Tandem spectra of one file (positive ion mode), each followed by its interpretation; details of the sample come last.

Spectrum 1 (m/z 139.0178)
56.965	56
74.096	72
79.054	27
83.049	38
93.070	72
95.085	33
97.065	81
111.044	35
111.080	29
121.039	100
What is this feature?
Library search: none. No formula scored well. It comes off at 302 s.

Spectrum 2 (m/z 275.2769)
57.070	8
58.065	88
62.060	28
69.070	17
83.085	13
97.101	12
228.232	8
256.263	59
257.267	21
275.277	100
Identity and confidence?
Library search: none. No formula scored well. Small ions: 69.070 C5H9+, 62.060 C2H8NO+, 58.065 C3H8N+, 57.070 C4H9+. It comes off at 295 s.

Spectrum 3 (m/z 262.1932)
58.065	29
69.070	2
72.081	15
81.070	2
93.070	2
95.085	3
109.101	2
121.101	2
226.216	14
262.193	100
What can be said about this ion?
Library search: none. No formula scored well. Precursor loses HCl to 226.216. Small ions: 121.101 C9H13+, 95.085 C7H11+, 93.070 C7H9+, 81.070 C6H9+, 72.081 C4H10N+, 69.070 C5H9+, 58.065 C3H8N+. It comes off at 300 s.

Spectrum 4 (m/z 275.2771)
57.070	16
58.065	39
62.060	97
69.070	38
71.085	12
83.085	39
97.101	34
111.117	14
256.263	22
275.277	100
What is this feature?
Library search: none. No formula scored well. Small ions: 71.085 C5H11+, 69.070 C5H9+, 62.060 C2H8NO+, 58.065 C3H8N+, 57.070 C4H9+. It comes off at 307 s.

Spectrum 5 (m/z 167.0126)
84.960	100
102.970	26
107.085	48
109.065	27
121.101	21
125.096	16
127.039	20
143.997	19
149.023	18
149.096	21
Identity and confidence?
Reads as inorganic or metal-containing ion. A better scan would help confirm this. Estimated probability 0.78. It comes off at 297 s.

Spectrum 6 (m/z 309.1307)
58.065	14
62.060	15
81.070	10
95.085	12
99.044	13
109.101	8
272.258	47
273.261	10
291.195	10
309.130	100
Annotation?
The ion is C14H22NaO6+. This ion alone may not settle the call. It comes off at 302 s.

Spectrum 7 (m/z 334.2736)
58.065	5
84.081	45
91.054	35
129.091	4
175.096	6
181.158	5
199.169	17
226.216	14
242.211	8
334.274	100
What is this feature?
C21H36NO2+; most likely C21H36NO2 as [M]+. No structure assigned. Class: Benzene and substituted derivatives. Estimated probability 0.84. It comes off at 298 s.
Peaks:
- 334.274 = precursor
- 242.211 = C14H28NO2+ loss of C7H8
- 226.216 = C14H28NO+
- 199.169 = C12H23O2+
- 181.158 = C12H21O+
- 129.091 = C7H13O2+
- 91.054 = C7H7+
- 84.081 = C5H10N+
- 58.065 = C3H8N+

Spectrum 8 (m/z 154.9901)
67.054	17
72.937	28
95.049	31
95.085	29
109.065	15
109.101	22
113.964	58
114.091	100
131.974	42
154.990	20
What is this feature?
Likely iron adduct ion: FeC4H7N2O+. A better scan would help confirm this. Estimated probability 0.93. It comes off at 300 s.

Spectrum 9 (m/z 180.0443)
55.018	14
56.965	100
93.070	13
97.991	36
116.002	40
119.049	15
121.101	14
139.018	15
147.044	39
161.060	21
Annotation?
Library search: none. No formula scored well. Small ions: 55.018 C3H3O+. It comes off at 295 s.

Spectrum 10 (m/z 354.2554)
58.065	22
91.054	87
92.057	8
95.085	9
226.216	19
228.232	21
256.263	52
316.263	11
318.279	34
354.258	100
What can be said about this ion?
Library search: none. No formula scored well. Precursor loses HCl to 318.279. Small ions: 95.085 C7H11+, 91.054 C7H7+, 58.065 C3H8N+. Possible markers: 91.054 (benzyl or tropylium). It comes off at 293 s.

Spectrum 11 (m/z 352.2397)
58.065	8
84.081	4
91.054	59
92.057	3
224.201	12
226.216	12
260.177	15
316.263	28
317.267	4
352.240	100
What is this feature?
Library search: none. No formula scored well. Precursor loses HCl to 316.263. Small ions: 91.054 C7H7+, 84.081 C5H10N+, 58.065 C3H8N+. Possible markers: 91.054 (benzyl or tropylium). It comes off at 294 s.

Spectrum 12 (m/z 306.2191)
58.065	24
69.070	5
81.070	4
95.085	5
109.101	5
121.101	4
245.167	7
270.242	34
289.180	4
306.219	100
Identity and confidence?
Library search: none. Ranked ion formulas (unconfirmed): C16H33ClNO2+ (score 0.14, explains 96%). Precursor loses HCl to 270.242. Small ions: 121.101 C9H13+, 109.101 C8H13+, 95.085 C7H11+, 81.070 C6H9+, 69.070 C5H9+, 58.065 C3H8N+. It comes off at 305 s.

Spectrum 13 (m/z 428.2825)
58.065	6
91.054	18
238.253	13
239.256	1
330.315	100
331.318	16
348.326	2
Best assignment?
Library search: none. Ranked ion formulas (unconfirmed): C23H42NO4S+ (score 0.71, explains 80%). The first would be C23H41NO4S as [M+H]+. Assuming C23H42NO4S+: assigned ions: 330.315 C23H40N+, 238.253 C16H32N+, 91.054 C7H7+, 58.065 C3H8N+. It comes off at 292 s.

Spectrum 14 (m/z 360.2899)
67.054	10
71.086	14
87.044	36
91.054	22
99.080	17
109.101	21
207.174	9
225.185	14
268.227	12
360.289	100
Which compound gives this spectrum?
The ion is C23H38NO2+. Class: Benzene and substituted derivatives. A better scan would help confirm this. Estimated probability 0.90. It comes off at 294 s.
Peaks:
- 360.289 = precursor
- 268.227 = C16H30NO2+ loss of C7H8
- 225.185 = C14H25O2+
- 207.174 = C14H23O+
- 109.101 = C8H13+
- 99.080 = C6H11O+
- 91.054 = C7H7+
- 87.044 = C4H7O2+
- 71.086 = C5H11+
- 67.054 = C5H7+

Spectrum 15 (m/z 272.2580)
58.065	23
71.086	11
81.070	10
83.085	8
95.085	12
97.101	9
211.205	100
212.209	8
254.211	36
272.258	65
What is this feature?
The ion is C16H34NO2+. A better scan would help confirm this. Estimated probability 0.96. It comes off at 313 s.
Peaks:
- 272.258 = precursor
- 211.205 = C14H27O+ loss of C2H7NO
- 97.101 = C7H13+
- 95.085 = C7H11+
- 83.085 = C6H11+
- 81.070 = C6H9+
- 71.086 = C5H11+

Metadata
Source given for the study: built environment
Instrument: Q Exactive
Preparation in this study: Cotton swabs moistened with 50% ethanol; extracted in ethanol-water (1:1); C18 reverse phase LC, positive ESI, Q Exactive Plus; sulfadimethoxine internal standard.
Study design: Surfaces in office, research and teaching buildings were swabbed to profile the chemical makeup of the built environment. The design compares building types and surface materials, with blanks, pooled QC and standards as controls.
Sample: surface location: door_handle_lab; material: metal surface swab; setting: research building; method: C18 positive ESI Q Exactive Plus; extract: 50% ethanol
Project: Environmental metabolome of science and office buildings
